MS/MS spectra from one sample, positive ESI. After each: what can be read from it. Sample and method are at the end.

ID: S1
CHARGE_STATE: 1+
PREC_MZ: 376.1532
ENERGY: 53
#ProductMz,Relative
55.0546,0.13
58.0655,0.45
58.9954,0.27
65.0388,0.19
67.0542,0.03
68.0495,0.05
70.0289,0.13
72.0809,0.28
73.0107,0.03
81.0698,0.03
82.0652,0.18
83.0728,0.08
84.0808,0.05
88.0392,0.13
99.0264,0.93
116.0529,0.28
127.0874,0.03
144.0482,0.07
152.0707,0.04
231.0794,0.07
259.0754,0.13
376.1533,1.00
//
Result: Ranked ion formulas (unconfirmed): C15H26N3O6S+ (98% of fragment height). By mass alone: 88.0392 C3H6NO2+, 84.0808 C5H10N+, 82.0652 C5H8N+, 72.0809 C4H10N+, 70.0289 C3H4NO+, 68.0495 C4H6N+, 65.0388 C5H5+, 58.0655 C3H8N+, 55.0546 C4H7+. Retention time: 109 s.

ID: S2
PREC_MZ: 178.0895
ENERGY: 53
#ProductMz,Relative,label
53.0026,0.02,
71.0493,0.05,C4H7O+
90.0374,0.04,C3H8NS+ (loss of C4H8O2)
91.9995,0.02,
92.0046,0.04,
92.0494,0.08,C6H6N+ (loss of CH10O2S)
93.0530,0.13,
108.0477,0.06,C3H10NOS+ (loss of C4H6O)
109.0481,0.02,
110.0353,0.02,
114.0915,1.00,C6H12NO+ (loss of CH4OS)
137.0459,0.09,
154.0495,0.18,
155.0536,0.47,
//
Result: Ion C7H16NO2S+, likely [M+H]+ of C7H15NO2S; structure open. Retention time: 109 s.

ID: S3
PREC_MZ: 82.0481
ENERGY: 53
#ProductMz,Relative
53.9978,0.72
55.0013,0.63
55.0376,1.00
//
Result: Ion formula C4H5N2+; adduct and structure open. What was isolated is the M+1 isotope of that ion. Retention time: 112 s.

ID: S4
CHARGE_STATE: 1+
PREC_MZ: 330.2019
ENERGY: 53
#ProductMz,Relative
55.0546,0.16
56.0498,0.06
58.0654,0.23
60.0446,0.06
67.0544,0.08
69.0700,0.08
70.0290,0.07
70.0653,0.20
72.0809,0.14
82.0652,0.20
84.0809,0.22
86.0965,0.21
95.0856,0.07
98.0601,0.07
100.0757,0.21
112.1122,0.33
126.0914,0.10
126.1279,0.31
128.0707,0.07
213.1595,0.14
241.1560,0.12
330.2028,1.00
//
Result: Ranked ion formulas (unconfirmed): C15H28N3O5+ (95% of fragment height). If right, neutral C15H27N3O5, [M+H]+. Assuming C15H28N3O5+: peaks explained: 213.1595 C11H21N2O2+, 128.0707 C6H10NO2+, 126.1279 C8H16N+, 126.0914 C7H12NO+, 112.1122 C7H14N+, 100.0757 C5H10NO+, 98.0601 C5H8NO+, 95.0856 C7H11+, 86.0965 C5H12N+, 84.0809 C5H10N+, 82.0652 C5H8N+, 72.0809 C4H10N+, 70.0653 C4H8N+, 70.0290 C3H4NO+, 69.0700 C5H9+, 67.0544 C5H7+, 60.0446 C2H6NO+, 58.0654 C3H8N+, 56.0498 C3H6N+, 55.0546 C4H7+. Retention time: 112 s.

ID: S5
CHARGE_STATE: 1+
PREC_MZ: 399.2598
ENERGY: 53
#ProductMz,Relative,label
55.0547,0.30,C4H7+
58.0655,0.17,C3H8N+
67.0543,0.08,C5H7+
69.0700,0.08,C5H9+
70.0653,0.17,C4H8N+
82.0651,0.03,
84.0445,0.06,C4H6NO+
84.0809,0.25,C5H10N+
86.0964,0.07,C5H12N+
93.0698,0.03,
95.0857,0.19,C7H11+
110.0603,0.05,C6H8NO+
112.1122,0.90,C7H14N+
126.1279,0.30,C8H16N+
127.0866,0.03,
140.1071,0.03,
141.1024,0.08,C7H13N2O+
155.1180,0.03,
171.1494,0.03,
225.1965,0.08,C13H25N2O+
253.1916,0.08,C14H25N2O2+
399.2607,1.00,precursor
//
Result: Tentative composition C19H35N4O5+. This spectrum alone may not be enough to confirm it. Retention time: 112 s.

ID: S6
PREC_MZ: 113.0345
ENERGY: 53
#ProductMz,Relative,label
68.0133,0.04,C3H2NO+ (loss of CH3NO)
70.0289,0.45,C3H4NO+ (loss of HNCO)
70.9662,0.03,
72.0812,0.10,
92.0039,0.04,
95.0244,0.07,C4H3N2O+ (loss of H2O)
96.0081,0.29,C4H2NO2+ (loss of NH3)
113.0347,1.00,precursor
//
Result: Likely Uracil, O=c1cc[nH]c(=O)[nH]1 (C4H4N2O2, [M+H]+). Likely class: Diazines. Retention time: 113 s.
Possible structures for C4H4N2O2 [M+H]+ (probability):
  Uracil, O=c1cc[nH]c(=O)[nH]1: 79%
  other: 21%

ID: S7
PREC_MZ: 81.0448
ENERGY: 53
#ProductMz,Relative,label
53.9979,0.46,
54.0343,1.00,C3H4N+ (loss of HCN)
61.1935,0.02,
68.1163,0.02,
81.0449,0.57,precursor
//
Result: Ion C4H5N2+, likely [M+H]+ of C4H4N2; structure open. Retention time: 115 s.
Possible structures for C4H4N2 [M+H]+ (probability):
  Pyrimidine, c1cncnc1: 29%
  Pyridazine, c1ccnnc1: 7%
  Pyrazine, c1cnccn1: 7%
  other: 57%

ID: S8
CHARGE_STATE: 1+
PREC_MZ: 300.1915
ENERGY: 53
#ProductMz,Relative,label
53.0025,0.03,
55.0420,0.02,
55.0546,0.02,
56.0497,0.02,
57.0703,0.04,C4H9+
58.0655,0.21,C3H8N+
67.0545,0.03,C5H7+
69.0700,0.17,C5H9+
70.0653,0.80,C4H8N+
84.0809,0.43,C5H10N+
86.0964,0.02,
98.0600,0.02,
109.1014,0.03,C8H13+
126.1279,0.82,C8H16N+
141.1027,0.04,C7H13N2O+
154.1228,0.06,C9H16NO+
183.1498,0.06,C10H19N2O+
187.1079,0.20,C8H15N2O3+
197.1650,0.16,C11H21N2O+
211.1446,0.04,C11H19N2O2+ (loss of C3H7NO2)
225.1602,0.09,C12H21N2O2+ (loss of C2H5NO2)
300.1920,1.00,precursor
//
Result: Tentative composition C14H26N3O4+. This spectrum alone may not be enough to confirm it. Retention time: 115 s.
Possible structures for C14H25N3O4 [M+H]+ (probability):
  Ala-Pro-Ile, CCC(C)C(NC(=O)C1CCCN1C(=O)C(C)N)C(=O)O: 21%
  Ala-Ile-Pro, CCC(C)C(NC(=O)C(C)N)C(=O)N1CCCC1C(=O)O: 6%
  Ala-Pro-Leu, CC(C)CC(NC(=O)C1CCCN1C(=O)C(C)N)C(=O)O: 5%
  Ala-Leu-Pro, CC(C)CC(NC(=O)C(C)N)C(=O)N1CCCC1C(=O)O: 3%
  other: 65%

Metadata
Sample origin: Mus musculus
MS platform: Thermo Q Exactive Orbitrap
Run details: material: duodenum intestinal content; treatment: vehicle (saline); time: 4 h after injection; chromatography: HILIC; Merck SeQuant ZIC-HILIC (150 x 2.1 mm, 5 µm); sample source: Intestinal content; treatment group: Vehicle
Data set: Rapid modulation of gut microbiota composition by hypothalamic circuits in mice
